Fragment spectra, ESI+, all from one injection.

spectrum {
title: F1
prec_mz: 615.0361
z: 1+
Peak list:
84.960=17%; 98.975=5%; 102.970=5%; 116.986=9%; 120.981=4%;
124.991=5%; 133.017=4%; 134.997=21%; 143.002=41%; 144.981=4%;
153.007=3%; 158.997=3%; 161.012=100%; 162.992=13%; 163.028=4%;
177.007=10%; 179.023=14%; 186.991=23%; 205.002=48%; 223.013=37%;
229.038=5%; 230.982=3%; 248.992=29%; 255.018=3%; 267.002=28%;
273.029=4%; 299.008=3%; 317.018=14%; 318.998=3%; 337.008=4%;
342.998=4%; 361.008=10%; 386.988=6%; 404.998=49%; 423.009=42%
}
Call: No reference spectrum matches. Ranked ion formulas (unconfirmed): C21H21NaO18P+ (93% of fragment height). Eluted at 269 s.

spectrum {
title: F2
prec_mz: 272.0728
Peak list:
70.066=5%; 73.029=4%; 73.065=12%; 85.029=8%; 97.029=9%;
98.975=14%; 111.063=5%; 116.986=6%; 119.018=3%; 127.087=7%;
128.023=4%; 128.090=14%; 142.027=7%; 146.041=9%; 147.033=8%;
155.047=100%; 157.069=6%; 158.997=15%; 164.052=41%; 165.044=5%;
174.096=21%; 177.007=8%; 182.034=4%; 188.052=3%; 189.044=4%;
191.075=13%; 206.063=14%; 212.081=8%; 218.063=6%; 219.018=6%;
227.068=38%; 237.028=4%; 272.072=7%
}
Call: Ion formula probably C7H16N2O7P+. The selected precursor is its M+1 isotope peak. Eluted at 184 s.

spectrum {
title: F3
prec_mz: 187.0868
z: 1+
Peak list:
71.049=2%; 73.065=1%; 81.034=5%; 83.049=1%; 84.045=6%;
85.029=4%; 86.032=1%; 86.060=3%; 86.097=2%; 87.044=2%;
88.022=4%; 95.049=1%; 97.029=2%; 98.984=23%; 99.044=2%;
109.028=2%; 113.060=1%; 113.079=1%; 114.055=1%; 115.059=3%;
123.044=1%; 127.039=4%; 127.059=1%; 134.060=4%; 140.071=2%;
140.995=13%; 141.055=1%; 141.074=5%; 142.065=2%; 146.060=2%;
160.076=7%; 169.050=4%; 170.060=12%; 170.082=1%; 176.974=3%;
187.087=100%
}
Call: Ion formula probably C11H11N2O+. This scan alone may not settle the call. Eluted at 223 s.

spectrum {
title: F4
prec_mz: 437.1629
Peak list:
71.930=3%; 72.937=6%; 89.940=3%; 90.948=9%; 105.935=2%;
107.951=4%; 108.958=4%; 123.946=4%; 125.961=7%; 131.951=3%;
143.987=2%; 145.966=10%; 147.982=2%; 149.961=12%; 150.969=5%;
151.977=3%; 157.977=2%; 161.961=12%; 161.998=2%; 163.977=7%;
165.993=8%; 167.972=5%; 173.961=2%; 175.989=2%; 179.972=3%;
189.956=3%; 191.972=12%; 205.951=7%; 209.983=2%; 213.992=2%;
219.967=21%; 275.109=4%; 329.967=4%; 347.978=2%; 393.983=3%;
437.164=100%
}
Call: Probably not a sample metabolite as such: iron adduct ion, FeC16H35N3O5S+. Eluted at 267 s.

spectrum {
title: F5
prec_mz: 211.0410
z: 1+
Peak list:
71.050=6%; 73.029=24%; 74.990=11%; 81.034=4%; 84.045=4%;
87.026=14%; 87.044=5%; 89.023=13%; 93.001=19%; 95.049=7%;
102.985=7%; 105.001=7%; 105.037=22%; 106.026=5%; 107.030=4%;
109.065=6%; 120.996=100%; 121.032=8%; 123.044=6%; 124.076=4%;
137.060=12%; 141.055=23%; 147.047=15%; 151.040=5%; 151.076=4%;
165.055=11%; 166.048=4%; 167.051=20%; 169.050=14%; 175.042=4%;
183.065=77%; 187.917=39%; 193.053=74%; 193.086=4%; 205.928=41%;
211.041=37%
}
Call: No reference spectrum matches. No confident formula. Precursor loses CO2 to 167.051. Low-mass fragments fit 123.044 C7H7O2+, 109.065 C7H9O+, 95.049 C6H7O+, 73.029 C3H5O2+, 71.050 C4H7O+. Eluted at 242 s.

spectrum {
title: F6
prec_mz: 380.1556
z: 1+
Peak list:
73.065=20% [C4H9O+]; 84.045=32% [C4H6NO+]; 85.029=15% [C4H5O2+]; 96.044=6% [C5H6NO+]; 97.029=12% [C5H5O2+];
101.060=24% [C5H9O2+]; 102.055=10% [C4H8NO2+]; 113.023=6% [C5H5O3+]; 114.055=14% [C5H8NO2+]; 124.039=5% [C6H6NO2+];
125.024=8% [C6H5O3+]; 126.055=9% [C6H8NO2+]; 130.050=17% [C5H8NO3+]; 142.050=23% [C6H8NO3+]; 148.060=6% [C5H10NO4+];
150.055=7% [C8H8NO2+]; 154.050=8% [C7H8NO3+]; 168.066=7% [C8H10NO3+]; 169.086=7% [C9H13O3+]; 170.045=6% [C7H8NO4+];
180.066=6% [C9H10NO3+]; 186.076=5% [C8H12NO4+]; 196.061=17% [C9H10NO4+]; 202.071=9% [C8H12NO5+]; 214.072=6% [C9H12NO5+];
215.092=41% [C10H15O5+]; 226.071=6%; 226.107=6% [C11H16NO4+]; 232.082=19% [C9H14NO6+]; 254.103=10% [C12H16NO5+];
270.097=7% [C12H16NO6+]; 272.113=100% [C12H18NO6+]; 288.107=17% [C12H18NO7+]; 334.150=6% [C14H24NO8+]; 362.145=73% [C15H24NO9+];
380.155=9% [C15H26NO10+ (precursor)]
}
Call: Ion C15H26NO10+, likely [M+H]+ of C15H25NO10; structure open. Eluted at 243 s.

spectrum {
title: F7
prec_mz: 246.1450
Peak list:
70.029=6% [C3H4NO+]; 84.045=35% [C4H6NO+]; 84.081=6% [C5H10N+]; 85.029=5% [C4H5O2+]; 85.040=7% [C3H5N2O+];
85.048=5%; 86.097=40% [C5H12N+]; 87.055=41% [C3H7N2O+]; 98.024=16% [C4H4NO2+]; 102.055=8% [C4H8NO2+];
110.024=31% [C5H4NO2+]; 113.107=19% [C6H13N2+]; 116.034=7% [C4H6NO3+]; 124.039=6% [C6H6NO2+]; 130.050=11% [C5H8NO3+];
132.102=12% [C6H14NO2+]; 134.045=3%; 136.040=100% [C7H6NO2+]; 137.043=7%; 141.102=54% [C7H13N2O+];
143.118=13% [C7H15N2O+]; 154.050=17% [C7H8NO3+]; 155.118=7% [C8H15N2O+]; 164.034=16%; 166.087=61% [C9H12NO2+];
169.098=5% [C8H13N2O2+]; 182.045=27%; 183.113=7% [C9H15N2O2+]; 187.108=33% [C8H15N2O3+]; 200.056=6%;
200.140=15% [C9H18N3O2+]; 210.040=6%; 211.108=5% [C10H15N2O3+]; 212.092=51%; 228.124=3%;
229.119=19% [C10H17N2O4+]
}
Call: [M+H]+ of C10H19N3O4; a weak lead is Asn-Leu, CC(C)CC(NC(=O)C(N)CC(N)=O)C(=O)O or something close to it. Class: Carboxylic acids and derivatives. Eluted at 190 s.
Candidates for C10H19N3O4 [M+H]+, with the chance of each: Asn-Leu, CC(C)CC(NC(=O)C(N)CC(N)=O)C(=O)O 0.40 | Asparaginyl-Isoleucine, CCC(C)C(NC(=O)C(N)CC(N)=O)C(=O)O 0.05 | other 0.55

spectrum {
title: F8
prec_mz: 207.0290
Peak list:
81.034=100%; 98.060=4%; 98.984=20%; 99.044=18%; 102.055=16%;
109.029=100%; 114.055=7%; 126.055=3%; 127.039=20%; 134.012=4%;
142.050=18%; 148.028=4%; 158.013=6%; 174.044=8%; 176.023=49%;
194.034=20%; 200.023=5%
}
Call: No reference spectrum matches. No confident formula. Low-mass fragments fit 142.050 C6H8NO3+, 127.039 C6H7O3+, 109.029 C6H5O2+, 102.055 C4H8NO2+, 81.034 C5H5O+. Eluted at 239 s.

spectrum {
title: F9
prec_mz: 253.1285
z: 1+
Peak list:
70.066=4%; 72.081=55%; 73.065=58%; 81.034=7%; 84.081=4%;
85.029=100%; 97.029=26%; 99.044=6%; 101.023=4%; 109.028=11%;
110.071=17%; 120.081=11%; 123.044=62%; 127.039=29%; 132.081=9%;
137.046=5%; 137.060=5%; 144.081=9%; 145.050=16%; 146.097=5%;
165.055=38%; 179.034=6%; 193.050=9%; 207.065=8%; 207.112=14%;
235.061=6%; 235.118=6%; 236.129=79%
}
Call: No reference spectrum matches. No confident formula. Precursor loses C6H12O6 to 73.065. Low-mass fragments fit 137.046 C5H5N4O+, 120.081 C8H10N+, 110.071 C5H8N3+, 73.065 C4H9O+, 72.081 C4H10N+. Commonly read as 110.071 (histidine immonium), though other structures fit. Eluted at 192 s.

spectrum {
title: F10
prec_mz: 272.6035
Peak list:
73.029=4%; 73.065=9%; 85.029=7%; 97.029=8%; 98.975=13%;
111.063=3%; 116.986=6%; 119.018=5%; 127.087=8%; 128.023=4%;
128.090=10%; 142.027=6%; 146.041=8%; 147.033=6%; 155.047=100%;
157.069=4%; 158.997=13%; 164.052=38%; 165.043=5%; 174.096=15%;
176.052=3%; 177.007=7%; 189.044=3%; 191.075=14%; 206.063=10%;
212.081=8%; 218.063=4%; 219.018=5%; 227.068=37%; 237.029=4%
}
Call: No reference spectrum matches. No confident formula. Eluted at 186 s.

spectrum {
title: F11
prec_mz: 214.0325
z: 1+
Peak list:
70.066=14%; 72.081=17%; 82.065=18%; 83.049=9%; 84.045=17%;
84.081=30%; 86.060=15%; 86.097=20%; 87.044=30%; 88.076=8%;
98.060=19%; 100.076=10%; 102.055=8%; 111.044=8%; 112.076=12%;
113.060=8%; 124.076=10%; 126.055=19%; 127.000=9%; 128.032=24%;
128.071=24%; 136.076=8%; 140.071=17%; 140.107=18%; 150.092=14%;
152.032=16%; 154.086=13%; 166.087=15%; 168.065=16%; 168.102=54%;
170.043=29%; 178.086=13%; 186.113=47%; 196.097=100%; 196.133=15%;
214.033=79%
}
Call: The ion is C6H9NNaO6+. This ion alone may not settle the call. Eluted at 247 s.

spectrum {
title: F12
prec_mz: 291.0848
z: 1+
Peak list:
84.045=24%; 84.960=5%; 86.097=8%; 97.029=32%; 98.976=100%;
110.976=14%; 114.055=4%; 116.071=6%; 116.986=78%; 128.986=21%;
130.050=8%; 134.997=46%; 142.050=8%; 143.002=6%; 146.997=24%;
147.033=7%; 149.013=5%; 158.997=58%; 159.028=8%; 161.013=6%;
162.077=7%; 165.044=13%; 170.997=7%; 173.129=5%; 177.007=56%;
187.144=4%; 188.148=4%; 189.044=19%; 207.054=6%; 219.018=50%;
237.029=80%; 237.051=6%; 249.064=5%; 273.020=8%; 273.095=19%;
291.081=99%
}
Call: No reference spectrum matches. No confident formula. Low-mass fragments fit 142.050 C6H8NO3+, 130.050 C5H8NO3+, 116.071 C5H10NO2+, 97.029 C5H5O2+, 86.097 C5H12N+, 84.045 C4H6NO+. Commonly read as 84.045 (glutamate or glutamine fragment), though other structures fit. Eluted at 185 s.

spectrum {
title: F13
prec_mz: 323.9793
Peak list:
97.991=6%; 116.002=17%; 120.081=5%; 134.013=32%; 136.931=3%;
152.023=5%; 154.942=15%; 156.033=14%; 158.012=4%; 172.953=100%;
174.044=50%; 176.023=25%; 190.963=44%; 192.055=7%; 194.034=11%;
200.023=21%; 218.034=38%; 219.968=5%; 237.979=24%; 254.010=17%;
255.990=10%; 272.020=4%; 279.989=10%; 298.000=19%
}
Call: Probably not a sample metabolite as such: calcium adduct ion, CaC8H11NO8Cl+. Eluted at 238 s.

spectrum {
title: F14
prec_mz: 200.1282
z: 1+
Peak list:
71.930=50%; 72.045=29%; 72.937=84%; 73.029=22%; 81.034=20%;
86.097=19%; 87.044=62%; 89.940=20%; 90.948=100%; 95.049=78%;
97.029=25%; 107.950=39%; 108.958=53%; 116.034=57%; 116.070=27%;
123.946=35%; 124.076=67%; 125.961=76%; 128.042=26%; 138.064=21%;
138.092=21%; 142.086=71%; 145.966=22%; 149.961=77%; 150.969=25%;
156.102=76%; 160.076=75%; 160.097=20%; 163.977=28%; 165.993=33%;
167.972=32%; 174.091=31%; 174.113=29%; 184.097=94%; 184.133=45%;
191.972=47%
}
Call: Ion formula probably C10H18NO3+. Eluted at 384 s.

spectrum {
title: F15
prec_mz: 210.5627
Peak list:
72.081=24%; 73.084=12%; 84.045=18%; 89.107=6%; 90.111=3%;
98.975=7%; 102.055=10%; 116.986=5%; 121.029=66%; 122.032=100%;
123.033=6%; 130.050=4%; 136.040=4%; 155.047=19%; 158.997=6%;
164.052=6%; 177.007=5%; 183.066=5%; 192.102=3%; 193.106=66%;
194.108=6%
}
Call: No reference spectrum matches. No confident formula. Eluted at 181 s.

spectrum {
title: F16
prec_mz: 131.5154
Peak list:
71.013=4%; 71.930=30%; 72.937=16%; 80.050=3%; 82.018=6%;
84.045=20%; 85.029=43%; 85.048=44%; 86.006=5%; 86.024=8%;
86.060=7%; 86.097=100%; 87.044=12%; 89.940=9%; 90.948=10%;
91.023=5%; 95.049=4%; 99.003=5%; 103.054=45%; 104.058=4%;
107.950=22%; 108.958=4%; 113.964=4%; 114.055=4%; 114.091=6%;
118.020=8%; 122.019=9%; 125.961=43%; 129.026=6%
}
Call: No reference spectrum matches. No confident formula. Eluted at 241 s.

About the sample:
Source: Solanum lycopersicum
Acquired on: Q Exactive
Sample: method: Scherzo column, positive ESI, Q Exactive; extract: methanol-water (1:1); material: Skin
Project: Tomato Endophyte Positive Mode
